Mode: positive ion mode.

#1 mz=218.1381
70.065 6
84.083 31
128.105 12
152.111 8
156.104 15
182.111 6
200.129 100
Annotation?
Ion formula probably C10H20NO4+. This spectrum alone may not be enough to confirm it. Estimated probability 0.77. Retention 1514 s.
Peaks: 200.129 C10H18NO3+ loss of H2O; 70.065 C4H8N+

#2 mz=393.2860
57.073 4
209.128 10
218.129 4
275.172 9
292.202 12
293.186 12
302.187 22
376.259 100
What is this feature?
Tentatively CC(C)(C)C(=O)Nc1cc(NC(=O)C(C)(C)C)cc(NC(=O)C(C)(C)C)c1 (C21H33N3O3, [M+NH4]+). Estimated probability 0.65. Retention 1504 s.
Peaks: 376.259 C21H34N3O3+ loss of NH3; 302.187 C19H26O3+•; 293.186 C16H25N2O3+; 292.202 C16H26N3O2+; 218.129 C12H16N3O+; 209.128 C11H17N2O2+
Ranked candidates for C21H33N3O3 [M+NH4]+: CC(C)(C)C(=O)Nc1cc(NC(=O)C(C)(C)C)cc(NC(=O)C(C)(C)C)c1, p=65%; N-[3,5-bis(2-methylbutanoylamino)phenyl]-2-methylbutanamide, CCC(C)C(=O)Nc1cc(NC(=O)C(C)CC)cc(NC(=O)C(C)CC)c1, p=5%; other, p=30%

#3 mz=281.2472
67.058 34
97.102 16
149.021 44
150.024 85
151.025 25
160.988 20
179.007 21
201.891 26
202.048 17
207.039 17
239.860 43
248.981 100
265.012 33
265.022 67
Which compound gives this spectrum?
Ion formula probably C18H33O2+. This spectrum alone may not be enough to confirm it. Some main peaks are unassigned, so the spectrum may be mixed. Retention 1540 s.

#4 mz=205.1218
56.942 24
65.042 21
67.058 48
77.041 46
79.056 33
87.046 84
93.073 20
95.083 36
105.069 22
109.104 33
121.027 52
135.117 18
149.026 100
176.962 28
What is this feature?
Ion formula probably C13H17O2+. This spectrum alone may not be enough to confirm it. Some main peaks are unassigned, so the spectrum may be mixed. Retention 1532 s.

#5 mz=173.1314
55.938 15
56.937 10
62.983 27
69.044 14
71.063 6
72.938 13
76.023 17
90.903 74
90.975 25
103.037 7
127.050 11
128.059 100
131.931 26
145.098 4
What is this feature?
No formula scored well. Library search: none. Retention 1538 s.

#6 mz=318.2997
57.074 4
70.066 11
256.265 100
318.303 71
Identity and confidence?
Ion C18H40NO3+, likely [M+H]+ of C18H39NO3; structure open. Likely class: Organonitrogen compounds. Estimated probability 0.73. Retention 1509 s.
Peaks: 318.303 C18H40NO3+ (precursor); 256.265 C16H34NO+ loss of C2H6O2; 70.066 C4H8N+
Ranked candidates: N,N-bis(3-hydroxypropyl)dodecan-1-amine oxide, CCCCCCCCCCCC[N+]([O-])(CCCO)CCCO as [M+H]+, p=6%; 10(S)-Hydroxyoctadecanoic acid, CCCCCCCCC(O)CCCCCCCCC(=O)O as [M+NH4]+, p=4%; 1-[1-[dodecyl(2-hydroxyethyl)amino]ethoxy]ethanol, CCCCCCCCCCCCN(CCO)C(C)OC(C)O as [M+H]+, p=4%; other, p=86%

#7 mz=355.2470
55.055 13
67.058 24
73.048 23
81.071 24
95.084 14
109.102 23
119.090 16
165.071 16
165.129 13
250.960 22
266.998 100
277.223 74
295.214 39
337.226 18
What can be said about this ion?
Ion formula probably C20H35O5+. Some main peaks are unassigned, so the spectrum may be mixed. Retention 1535 s.

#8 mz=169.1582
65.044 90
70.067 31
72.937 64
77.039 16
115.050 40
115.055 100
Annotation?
No formula scored well. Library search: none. Retention 1534 s.

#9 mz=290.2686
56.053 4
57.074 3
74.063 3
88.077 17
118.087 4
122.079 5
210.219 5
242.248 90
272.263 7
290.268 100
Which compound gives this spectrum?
Ion formula probably C16H36NO3+. This spectrum alone may not be enough to confirm it. Estimated probability 0.68. Retention 1515 s.
Peaks: 290.268 C16H36NO3+ (precursor); 242.248 C15H32NO+ loss of CH4O2; 118.087 C5H12NO2+; 88.077 C4H10NO+
Ranked candidates for C16H35NO3 [M+H]+: 2-[decyl-[2-(2-hydroxyethoxy)ethyl]amino]ethanol, CCCCCCCCCCN(CCO)CCOCCO, p=46%; other, p=54%

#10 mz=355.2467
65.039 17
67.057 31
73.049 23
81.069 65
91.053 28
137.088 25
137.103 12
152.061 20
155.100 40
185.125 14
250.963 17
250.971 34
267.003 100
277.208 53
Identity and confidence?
Ion formula probably C20H35O5+. This scan alone may not settle the call. Retention 1531 s.

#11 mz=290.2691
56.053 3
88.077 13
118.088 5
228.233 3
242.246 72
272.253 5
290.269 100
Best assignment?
The ion is C16H36NO3+. This scan alone may not settle the call. Retention 1517 s.

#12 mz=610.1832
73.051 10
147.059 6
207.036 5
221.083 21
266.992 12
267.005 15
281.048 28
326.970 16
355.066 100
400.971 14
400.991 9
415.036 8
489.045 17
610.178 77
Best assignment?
Likely siloxane background ion. Estimated probability 0.95. Retention 1520 s.

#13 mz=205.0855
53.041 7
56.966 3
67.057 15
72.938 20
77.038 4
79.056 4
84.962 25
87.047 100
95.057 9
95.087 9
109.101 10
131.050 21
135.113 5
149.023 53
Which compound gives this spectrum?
Ion formula probably C12H13O3+. Some main peaks are unassigned, so the spectrum may be mixed. Retention 1525 s.

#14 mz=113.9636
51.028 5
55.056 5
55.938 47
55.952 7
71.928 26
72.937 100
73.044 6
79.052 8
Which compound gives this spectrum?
Likely inorganic or metal-containing ion. Estimated probability 0.80. Retention 1522 s.

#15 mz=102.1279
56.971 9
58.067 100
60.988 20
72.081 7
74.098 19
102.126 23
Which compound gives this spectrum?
Ion formula probably C6H16N+. This spectrum alone may not be enough to confirm it. Some main peaks are unassigned, so the spectrum may be mixed. Retention 1504 s.

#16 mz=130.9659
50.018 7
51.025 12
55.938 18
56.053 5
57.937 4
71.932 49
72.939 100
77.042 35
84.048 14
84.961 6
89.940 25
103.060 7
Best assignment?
Likely inorganic or metal-containing ion. Estimated probability 0.80. Retention 1514 s.

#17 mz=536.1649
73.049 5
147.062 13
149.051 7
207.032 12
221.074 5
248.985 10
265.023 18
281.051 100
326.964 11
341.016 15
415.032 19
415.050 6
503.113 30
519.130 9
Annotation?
Likely siloxane background ion. Estimated probability 0.95. Retention 1524 s.

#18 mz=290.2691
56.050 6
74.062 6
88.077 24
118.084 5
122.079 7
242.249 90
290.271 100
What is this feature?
Ion formula probably C16H36NO3+. This spectrum alone may not be enough to confirm it. Estimated probability 0.50. Retention 1519 s.
Peaks: 290.271 C16H36NO3+ (precursor); 242.249 C15H32NO+ loss of CH4O2; 56.050 C3H6N+
Ranked candidates for C16H35NO3 [M+H]+: 2-[decyl-[2-(2-hydroxyethoxy)ethyl]amino]ethanol, CCCCCCCCCCN(CCO)CCOCCO, p=33%; other, p=67%

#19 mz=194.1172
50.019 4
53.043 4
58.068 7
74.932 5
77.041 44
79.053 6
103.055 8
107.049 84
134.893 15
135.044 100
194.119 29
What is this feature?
Ion formula probably C11H16NO2+. This spectrum alone may not be enough to confirm it. Estimated probability 0.72. Retention 1525 s.
Peaks: 194.119 C11H16NO2+ (precursor); 135.044 C8H7O2+ loss of C3H9N; 107.049 C7H7O+ loss of C4H9NO; 103.055 C8H7+ loss of C3H9NO2

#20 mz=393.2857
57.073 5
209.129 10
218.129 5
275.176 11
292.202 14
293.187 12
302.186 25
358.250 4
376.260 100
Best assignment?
Tentatively CC(C)(C)C(=O)Nc1cc(NC(=O)C(C)(C)C)cc(NC(=O)C(C)(C)C)c1 (C21H33N3O3, [M+NH4]+). Likely class: Benzene and substituted derivatives. Estimated probability 0.64. Retention 1505 s.
Peaks: 376.260 C21H34N3O3+ loss of NH3; 302.186 C19H26O3+•; 293.187 C16H25N2O3+; 292.202 C16H26N3O2+; 275.176 C16H23N2O2+; 218.129 C12H16N3O+; 209.129 C11H17N2O2+
Ranked candidates for C21H33N3O3 [M+NH4]+: CC(C)(C)C(=O)Nc1cc(NC(=O)C(C)(C)C)cc(NC(=O)C(C)(C)C)c1, p=64%; N-[3,5-bis(2-methylbutanoylamino)phenyl]-2-methylbutanamide, CCC(C)C(=O)Nc1cc(NC(=O)C(C)CC)cc(NC(=O)C(C)CC)c1, p=5%; other, p=31%

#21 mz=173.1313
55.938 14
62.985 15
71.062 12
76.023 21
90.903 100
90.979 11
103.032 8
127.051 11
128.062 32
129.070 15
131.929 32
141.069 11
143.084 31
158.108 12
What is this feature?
Small ions: 129.070 C10H9+. No formula scored well. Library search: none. Retention 1540 s.

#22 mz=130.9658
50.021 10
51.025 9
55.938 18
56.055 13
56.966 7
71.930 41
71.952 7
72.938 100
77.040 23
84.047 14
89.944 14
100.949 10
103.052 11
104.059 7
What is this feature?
Likely inorganic or metal-containing ion. Estimated probability 0.80. Retention 1512 s.

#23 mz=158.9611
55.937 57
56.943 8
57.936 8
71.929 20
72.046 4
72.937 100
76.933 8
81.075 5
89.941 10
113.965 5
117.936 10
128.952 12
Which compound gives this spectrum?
Likely inorganic or metal-containing ion. Estimated probability 0.80. Retention 1514 s.

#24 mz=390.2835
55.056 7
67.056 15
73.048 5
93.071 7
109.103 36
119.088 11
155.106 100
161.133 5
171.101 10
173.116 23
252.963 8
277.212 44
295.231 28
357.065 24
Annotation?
Small ions: 161.133 C12H17+, 93.071 C7H9+. No formula scored well. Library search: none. Retention 1511 s.

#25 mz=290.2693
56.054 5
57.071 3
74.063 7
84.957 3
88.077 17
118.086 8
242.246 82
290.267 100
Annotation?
Small ions: 118.086 C5H12NO2+, 88.077 C4H10NO+. No formula scored well. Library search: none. Retention 1518 s.

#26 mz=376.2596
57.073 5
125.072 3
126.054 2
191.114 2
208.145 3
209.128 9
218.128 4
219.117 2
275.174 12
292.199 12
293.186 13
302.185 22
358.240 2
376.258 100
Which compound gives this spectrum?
Tentatively CC(C)(C)C(=O)Nc1cc(NC(=O)C(C)(C)C)cc(NC(=O)C(C)(C)C)c1 (C21H33N3O3, [M+H]+). Likely class: Benzene and substituted derivatives. Estimated probability 0.69. Retention 1506 s.
Peaks: 376.258 C21H34N3O3+ (precursor); 302.185 C17H24N3O2+ loss of C4H10O; 293.186 C16H25N2O3+ loss of C5H9N; 275.174 C16H23N2O2+; 218.128 C12H16N3O+; 209.128 C11H17N2O2+; 208.145 C11H18N3O+; 126.054 C6H8NO2+; 125.072 C6H9N2O+
Ranked candidates for C21H33N3O3 [M+H]+: CC(C)(C)C(=O)Nc1cc(NC(=O)C(C)(C)C)cc(NC(=O)C(C)(C)C)c1, p=69%; other, p=31%

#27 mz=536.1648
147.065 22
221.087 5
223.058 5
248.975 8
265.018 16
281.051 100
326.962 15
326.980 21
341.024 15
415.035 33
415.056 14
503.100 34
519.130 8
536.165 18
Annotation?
Likely siloxane background ion. Estimated probability 0.95. Retention 1516 s.

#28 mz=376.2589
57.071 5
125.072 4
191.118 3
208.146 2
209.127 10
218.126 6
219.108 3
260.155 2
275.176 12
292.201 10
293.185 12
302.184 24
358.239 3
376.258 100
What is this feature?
The ion is C21H34N3O3+. Likely class: Benzene and substituted derivatives. Estimated probability 0.94. Retention 1507 s.
Peaks: 376.258 C21H34N3O3+ (precursor); 293.185 C16H25N2O3+ loss of C5H9N; 292.201 C16H26N3O2+ loss of C5H8O; 275.176 C16H23N2O2+; 209.127 C11H17N2O2+; 191.118 C11H15N2O+; 125.072 C6H9N2O+

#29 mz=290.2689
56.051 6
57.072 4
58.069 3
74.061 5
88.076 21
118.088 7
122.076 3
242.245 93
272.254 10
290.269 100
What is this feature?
The ion is C16H36NO3+. This scan alone may not settle the call. Retention 1514 s.

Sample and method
Source given for the study: vinegar
MS platform: Agilent 5977B,  TripleTOF5600
Sample: material: commercial vinegar
Title: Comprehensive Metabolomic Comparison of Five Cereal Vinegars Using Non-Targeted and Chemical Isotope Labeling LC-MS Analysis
Keywords: GC-MS, LC-MS
